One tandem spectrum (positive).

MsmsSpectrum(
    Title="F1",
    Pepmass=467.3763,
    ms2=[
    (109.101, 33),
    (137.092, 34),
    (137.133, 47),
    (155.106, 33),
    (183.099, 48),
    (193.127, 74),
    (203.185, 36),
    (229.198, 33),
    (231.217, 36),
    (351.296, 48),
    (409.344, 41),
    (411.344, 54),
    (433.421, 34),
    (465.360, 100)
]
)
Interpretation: Low-mass fragments fit 137.133 C10H17+, 109.101 C8H13+. Formula: undetermined. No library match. Retention 490 s.

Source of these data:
MS platform: maXis
Sample: run type: blank
Study: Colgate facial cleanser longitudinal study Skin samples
Tags: Facial cleanser, skin, temporal
MassIVE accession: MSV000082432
